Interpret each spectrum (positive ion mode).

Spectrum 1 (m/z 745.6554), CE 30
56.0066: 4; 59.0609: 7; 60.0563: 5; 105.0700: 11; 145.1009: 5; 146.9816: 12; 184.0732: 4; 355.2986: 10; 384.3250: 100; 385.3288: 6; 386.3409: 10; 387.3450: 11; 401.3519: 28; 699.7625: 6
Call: Low-mass fragments fit 145.1009 C11H13+, 105.0700 C8H9+, 59.0609 C2H7N2+. No formula scored well. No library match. Observed at 11.2 min.

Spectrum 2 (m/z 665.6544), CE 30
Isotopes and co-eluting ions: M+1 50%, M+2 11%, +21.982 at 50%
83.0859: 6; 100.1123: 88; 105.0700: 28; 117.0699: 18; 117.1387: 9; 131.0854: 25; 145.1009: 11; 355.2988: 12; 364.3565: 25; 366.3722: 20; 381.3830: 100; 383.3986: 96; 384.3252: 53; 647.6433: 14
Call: C42H85N2O3+; most likely C42H84N2O3 as [M+H]+. No structure assigned. Observed at 11.2 min.

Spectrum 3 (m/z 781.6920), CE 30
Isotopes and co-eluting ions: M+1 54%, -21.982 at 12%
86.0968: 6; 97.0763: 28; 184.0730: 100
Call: Low-mass fragments fit 97.0763 C5H9N2+, 86.0968 C5H12N+. No formula scored well. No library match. Observed at 11.3 min.

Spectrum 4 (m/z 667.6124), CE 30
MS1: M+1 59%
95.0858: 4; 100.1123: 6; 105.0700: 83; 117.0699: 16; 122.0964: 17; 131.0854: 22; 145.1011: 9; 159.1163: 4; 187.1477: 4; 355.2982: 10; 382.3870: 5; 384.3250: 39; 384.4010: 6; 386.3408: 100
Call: Low-mass fragments fit 145.1011 C11H13+, 131.0854 C10H11+, 122.0964 C8H12N+, 117.0699 C9H9+, 105.0700 C8H9+, 100.1123 C6H14N+. No formula scored well. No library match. Observed at 11.3 min.

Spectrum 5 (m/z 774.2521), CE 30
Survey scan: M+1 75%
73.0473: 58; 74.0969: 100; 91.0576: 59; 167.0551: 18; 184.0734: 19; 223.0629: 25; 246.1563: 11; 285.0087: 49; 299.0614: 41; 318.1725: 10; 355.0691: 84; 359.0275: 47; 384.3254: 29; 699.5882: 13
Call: Reads as siloxane background ion. Observed at 11.3 min.

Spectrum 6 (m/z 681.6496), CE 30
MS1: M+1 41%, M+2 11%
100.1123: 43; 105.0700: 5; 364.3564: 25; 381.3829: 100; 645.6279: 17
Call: The ion is C42H85N2O4+. Observed at 11.3 min.

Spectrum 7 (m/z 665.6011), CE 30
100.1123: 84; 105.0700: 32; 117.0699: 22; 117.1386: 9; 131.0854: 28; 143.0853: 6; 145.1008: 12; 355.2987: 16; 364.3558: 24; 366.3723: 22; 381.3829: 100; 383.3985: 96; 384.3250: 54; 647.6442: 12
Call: Low-mass fragments fit 143.0853 C11H11+, 131.0854 C10H11+, 117.1386 C6H17N2+, 117.0699 C9H9+, 105.0700 C8H9+, 100.1123 C6H14N+. No formula scored well. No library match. The spectrum may be mixed. Observed at 11.3 min.

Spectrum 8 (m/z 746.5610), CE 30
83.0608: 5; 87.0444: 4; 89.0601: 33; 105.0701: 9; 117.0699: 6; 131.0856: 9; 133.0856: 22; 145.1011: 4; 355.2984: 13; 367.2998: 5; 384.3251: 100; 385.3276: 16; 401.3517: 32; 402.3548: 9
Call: Low-mass fragments fit 133.0856 C6H13O3+, 131.0856 C10H11+, 117.0699 C9H9+, 105.0701 C8H9+, 89.0601 C4H9O2+. No formula scored well. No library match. The spectrum may be mixed. Observed at 11.3 min.

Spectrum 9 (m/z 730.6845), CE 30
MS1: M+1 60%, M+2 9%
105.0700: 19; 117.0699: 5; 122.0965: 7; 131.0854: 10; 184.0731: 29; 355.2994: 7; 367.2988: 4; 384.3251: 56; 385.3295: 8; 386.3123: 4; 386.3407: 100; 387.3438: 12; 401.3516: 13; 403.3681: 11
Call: Low-mass fragments fit 131.0854 C10H11+, 122.0965 C8H12N+, 117.0699 C9H9+, 105.0700 C8H9+. No formula scored well. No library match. Observed at 11.3 min.

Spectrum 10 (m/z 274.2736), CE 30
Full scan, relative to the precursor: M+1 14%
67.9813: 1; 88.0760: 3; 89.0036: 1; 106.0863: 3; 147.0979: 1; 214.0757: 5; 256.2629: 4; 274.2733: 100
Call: The ion is C16H36NO2+. Observed at 11.3 min.
Annotated peaks: 88.0760 = C4H10NO+; 106.0863 = C4H12NO2+; 256.2629 = C16H34NO+ loss of H2O; 274.2733 = C16H36NO2+ (precursor)

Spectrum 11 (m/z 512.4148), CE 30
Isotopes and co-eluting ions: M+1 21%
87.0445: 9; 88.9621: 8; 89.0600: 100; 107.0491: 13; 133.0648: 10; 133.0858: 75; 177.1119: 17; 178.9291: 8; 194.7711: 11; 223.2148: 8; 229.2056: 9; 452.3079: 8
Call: Tentatively Dodecylheptaglycol, CCCCCCCCCCCCOCCOCCOCCOCCOCCOCCOCCO or a related isomer (C26H54O8, [M+NH4]+). Likely class: Organooxygen compounds. A better scan would help confirm this. Observed at 11.3 min.
Annotated peaks: 87.0445 = C4H7O2+; 89.0600 = C4H9O2+; 107.0491 = C7H7O+; 133.0648 = C9H9O+; 133.0858 = C6H13O3+; 177.1119 = C8H17O4+
Possible structures for C26H54O8 [M+NH4]+ (probability): Dodecylheptaglycol, CCCCCCCCCCCCOCCOCCOCCOCCOCCOCCOCCO, p=51%; other, p=49%

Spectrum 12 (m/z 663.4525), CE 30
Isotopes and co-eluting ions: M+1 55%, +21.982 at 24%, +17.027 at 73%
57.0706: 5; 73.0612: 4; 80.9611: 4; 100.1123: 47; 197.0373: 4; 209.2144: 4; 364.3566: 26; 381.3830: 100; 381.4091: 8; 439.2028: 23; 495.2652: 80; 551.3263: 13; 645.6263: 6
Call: C42H64O4P+; most likely C42H63O4P as [M+H]+. No structure assigned. Observed at 11.3 min.

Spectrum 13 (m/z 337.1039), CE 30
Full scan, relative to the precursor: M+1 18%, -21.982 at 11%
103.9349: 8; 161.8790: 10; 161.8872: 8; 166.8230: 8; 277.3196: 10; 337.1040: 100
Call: The ion is C18H18NaO5+. This ion alone may not settle the call. Observed at 11.3 min.

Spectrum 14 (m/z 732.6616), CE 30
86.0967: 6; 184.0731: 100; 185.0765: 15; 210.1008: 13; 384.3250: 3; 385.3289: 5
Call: Low-mass fragments fit 86.0967 C5H12N+. Ranked ion formulas (unconfirmed): C43H91NO5P+ (score 0.33, explains 60%). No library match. The spectrum may be mixed. Observed at 11.3 min.

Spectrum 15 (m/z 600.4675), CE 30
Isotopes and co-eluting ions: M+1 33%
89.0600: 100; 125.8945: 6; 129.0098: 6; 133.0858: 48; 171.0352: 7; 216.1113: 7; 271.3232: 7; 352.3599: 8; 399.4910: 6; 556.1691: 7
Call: Tentatively Polidocanol, CCCCCCCCCCCCOCCOCCOCCOCCOCCOCCOCCOCCOCCO or a related isomer (C30H62O10, [M+NH4]+). Likely class: Organooxygen compounds. Observed at 11.3 min.
Annotated peaks: 89.0600 = C4H9O2+; 133.0858 = C6H13O3+
Possible structures for C30H62O10 [M+NH4]+ (probability): Polidocanol, CCCCCCCCCCCCOCCOCCOCCOCCOCCOCCOCCOCCOCCO, p=56%; CCCCCCOCCOCCOCCOCCOCCOCCOCCOCCOCCOCCCCCC, p=9%; CCCCCCCOCCOCCOCCOCCOCCOCCOCCOCCOCCOCCCCC, p=8%; other, p=27%

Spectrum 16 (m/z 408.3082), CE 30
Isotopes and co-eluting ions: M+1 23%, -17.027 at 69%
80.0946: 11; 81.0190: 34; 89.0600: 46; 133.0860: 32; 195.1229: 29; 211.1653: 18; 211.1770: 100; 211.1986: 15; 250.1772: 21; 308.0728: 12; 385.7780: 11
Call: Low-mass fragments fit 133.0860 C6H13O3+, 89.0600 C4H9O2+. No formula scored well. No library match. Observed at 11.3 min.

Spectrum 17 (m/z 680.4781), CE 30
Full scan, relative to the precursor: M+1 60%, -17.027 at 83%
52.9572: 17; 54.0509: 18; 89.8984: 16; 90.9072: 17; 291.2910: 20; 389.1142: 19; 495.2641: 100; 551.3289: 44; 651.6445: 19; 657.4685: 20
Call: Ion formula probably C42H67NO4P+. This ion alone may not settle the call. Observed at 11.3 min.

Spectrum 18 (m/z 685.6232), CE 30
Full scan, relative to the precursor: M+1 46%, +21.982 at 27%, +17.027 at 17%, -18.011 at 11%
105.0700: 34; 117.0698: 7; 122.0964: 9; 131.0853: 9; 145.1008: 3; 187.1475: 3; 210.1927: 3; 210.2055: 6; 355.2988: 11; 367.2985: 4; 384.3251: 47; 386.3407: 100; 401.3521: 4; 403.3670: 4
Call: Ion formula probably C44H81N2O3+. Observed at 11.3 min.

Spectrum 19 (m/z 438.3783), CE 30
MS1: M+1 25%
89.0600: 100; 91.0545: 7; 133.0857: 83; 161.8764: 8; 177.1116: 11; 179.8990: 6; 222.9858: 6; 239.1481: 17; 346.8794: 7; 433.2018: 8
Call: C23H52NO6+; most likely C23H48O6 as [M+NH4]+. No structure assigned. Observed at 11.4 min.
Annotated peaks: 91.0545 = C7H7+
Possible structures for C23H48O6 [M+NH4]+ (probability): 2-[2-[2-[2-(2-tridecoxyethoxy)ethoxy]ethoxy]ethoxy]ethanol, CCCCCCCCCCCCCOCCOCCOCCOCCOCCO, p=13%; CCCCCCCCCCCC(C)OCCOCCOCCOCCOCCO (in silico), p=8%; CCCCCCCC(CCCCC)OCCOCCOCCOCCOCCO, p=3%; other, p=76%

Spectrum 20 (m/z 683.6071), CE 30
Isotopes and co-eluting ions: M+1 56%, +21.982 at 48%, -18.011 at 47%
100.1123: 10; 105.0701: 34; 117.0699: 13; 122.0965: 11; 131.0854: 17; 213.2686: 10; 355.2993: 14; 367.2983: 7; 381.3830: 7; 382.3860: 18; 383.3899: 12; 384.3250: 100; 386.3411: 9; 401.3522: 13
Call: Low-mass fragments fit 131.0854 C10H11+, 122.0965 C8H12N+, 117.0699 C9H9+, 105.0701 C8H9+, 100.1123 C6H14N+. No formula scored well. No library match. Observed at 11.4 min.

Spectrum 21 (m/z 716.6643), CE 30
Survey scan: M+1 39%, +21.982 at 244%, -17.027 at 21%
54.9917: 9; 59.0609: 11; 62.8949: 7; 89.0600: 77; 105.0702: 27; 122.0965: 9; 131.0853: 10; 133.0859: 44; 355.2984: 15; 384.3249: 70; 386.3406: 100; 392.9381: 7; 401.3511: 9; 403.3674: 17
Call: Low-mass fragments fit 133.0859 C6H13O3+, 131.0853 C10H11+, 122.0965 C8H12N+, 105.0702 C8H9+, 89.0600 C4H9O2+, 59.0609 C2H7N2+. No formula scored well. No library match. Observed at 11.4 min.

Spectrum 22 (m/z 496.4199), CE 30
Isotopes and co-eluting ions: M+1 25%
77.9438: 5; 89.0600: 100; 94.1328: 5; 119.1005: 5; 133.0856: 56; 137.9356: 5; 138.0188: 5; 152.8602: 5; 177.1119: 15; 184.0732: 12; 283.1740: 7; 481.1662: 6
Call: C26H58NO7+; most likely C26H54O7 as [M+NH4]+. No structure assigned. Observed at 11.4 min.
Possible structures for C26H54O7 [M+NH4]+ (probability): 3,6,9,12,15,18-Hexaoxadotriacontan-1-ol, CCCCCCCCCCCCCCOCCOCCOCCOCCOCCOCCO, p=30%; CCCCCCCCCCCCC(C)OCCOCCOCCOCCOCCOCCO (in silico), p=7%; other, p=63%

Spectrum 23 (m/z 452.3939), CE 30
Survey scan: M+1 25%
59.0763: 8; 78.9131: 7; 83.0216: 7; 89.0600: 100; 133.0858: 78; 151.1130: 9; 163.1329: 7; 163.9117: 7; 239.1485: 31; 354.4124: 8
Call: Tentatively CCCCCCCCCCCCCCOCCOCCOCCOCCOCCO or a related isomer (C24H50O6, [M+NH4]+). Likely class: Organooxygen compounds. Observed at 11.4 min.
Annotated peaks: 163.1329 = C8H19O3+; 239.1485 = C10H23O6+
Possible structures for C24H50O6 [M+NH4]+ (probability): CCCCCCCCCCCCCCOCCOCCOCCOCCOCCO, p=42%; other, p=58%

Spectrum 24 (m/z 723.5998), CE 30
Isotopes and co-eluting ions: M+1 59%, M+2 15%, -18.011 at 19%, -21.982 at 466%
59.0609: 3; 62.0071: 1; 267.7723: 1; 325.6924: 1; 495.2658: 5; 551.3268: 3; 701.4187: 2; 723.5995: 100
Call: Ion formula probably C39H84N2O7P+. This ion alone may not settle the call. Observed at 11.4 min.

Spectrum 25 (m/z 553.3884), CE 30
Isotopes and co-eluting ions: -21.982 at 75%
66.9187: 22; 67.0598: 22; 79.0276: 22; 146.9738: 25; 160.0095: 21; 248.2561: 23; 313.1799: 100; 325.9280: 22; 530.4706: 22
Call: The ion is C30H58NaO5S+. This ion alone may not settle the call. Much of the strong signal is not assigned to this ion. Observed at 11.4 min.

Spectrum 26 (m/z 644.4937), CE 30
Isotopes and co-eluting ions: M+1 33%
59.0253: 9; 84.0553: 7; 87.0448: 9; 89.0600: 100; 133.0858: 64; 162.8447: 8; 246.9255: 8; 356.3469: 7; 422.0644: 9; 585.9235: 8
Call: Tentatively CCCCCCCCCCCCOCCOCCOCCOCCOCCOCCOCCOCCOCCOCCO or a related isomer (C32H66O11, [M+NH4]+). Observed at 11.4 min.
Annotated peaks: 87.0448 = C4H7O2+; 89.0600 = C4H9O2+; 133.0858 = C6H13O3+
Possible structures for C32H66O11 [M+NH4]+ (probability): CCCCCCCCCCCCOCCOCCOCCOCCOCCOCCOCCOCCOCCOCCO, p=36%; other, p=64%

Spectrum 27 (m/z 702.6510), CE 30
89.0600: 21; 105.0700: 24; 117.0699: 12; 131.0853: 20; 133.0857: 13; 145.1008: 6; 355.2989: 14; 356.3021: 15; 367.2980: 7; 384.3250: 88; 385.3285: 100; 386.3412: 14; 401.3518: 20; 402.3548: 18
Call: Low-mass fragments fit 145.1008 C11H13+, 133.0857 C6H13O3+, 131.0853 C10H11+, 117.0699 C9H9+, 105.0700 C8H9+, 89.0600 C4H9O2+. No formula scored well. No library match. The spectrum may be mixed. Observed at 11.4 min.

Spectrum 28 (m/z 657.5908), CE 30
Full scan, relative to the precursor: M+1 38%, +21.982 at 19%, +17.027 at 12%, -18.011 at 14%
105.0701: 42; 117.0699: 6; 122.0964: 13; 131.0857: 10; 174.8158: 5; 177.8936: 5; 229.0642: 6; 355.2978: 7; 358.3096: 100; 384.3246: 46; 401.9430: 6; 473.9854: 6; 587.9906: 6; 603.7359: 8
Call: Ion formula probably C42H77N2O3+. Observed at 11.4 min.

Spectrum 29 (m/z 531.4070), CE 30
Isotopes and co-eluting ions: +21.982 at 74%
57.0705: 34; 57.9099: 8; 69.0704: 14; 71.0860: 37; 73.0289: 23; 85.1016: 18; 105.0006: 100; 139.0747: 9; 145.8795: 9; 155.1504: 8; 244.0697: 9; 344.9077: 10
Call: Likely CCCCCCCCCCCCOC(=O)CCSCCC(=O)OCCCCCCC(O)CCCCC or a close isomer (C30H58O5S, [M+H]+). Likely class: Carboxylic acids and derivatives. Observed at 11.4 min.
Annotated peaks: 57.0705 = C4H9+; 69.0704 = C5H9+; 71.0860 = C5H11+; 73.0289 = C3H5O2+; 85.1016 = C6H13+; 105.0006 = C3H5O2S+; 139.0747 = C8H11O2+
Possible structures for C30H58O5S [M+H]+ (probability): Didodecyl 3,3'-sulphinylbispropionate, CCCCCCCCCCCCOC(=O)CC[S+]([O-])CCC(=O)OCCCCCCCCCCCC, p=30%; CCCCCCCCCCCCOC(=O)CCSCCC(=O)OCCCCCCC(O)CCCCC, p=5%; CCCCCCCCCCCCOC(=O)CCSCC(O)C(=O)OCCCCCCCCCCCC, p=4%; CC(C)CCCCCCCCCOC(=O)CC[S+]([O-])CCC(=O)OCCCCCCCCCC(C)C (in silico), p=3%; CCCCCCCCCCCCOC(=O)CCSCCC(=O)OCCCCCCCCCCCCO (in silico), p=3%; other, p=55%

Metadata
Acquired on: Thermo Q Exactive HF-X Orbitrap
Study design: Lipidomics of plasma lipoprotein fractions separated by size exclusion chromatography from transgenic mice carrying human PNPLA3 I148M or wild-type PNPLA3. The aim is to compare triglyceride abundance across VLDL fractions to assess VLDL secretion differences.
Method: reversed phase C30, polarity switching
Run type: pooled QC
Run details: sample source: Plasma VLDL Fraction; sec fraction: QC Pool; material: Blood (plasma)
Title: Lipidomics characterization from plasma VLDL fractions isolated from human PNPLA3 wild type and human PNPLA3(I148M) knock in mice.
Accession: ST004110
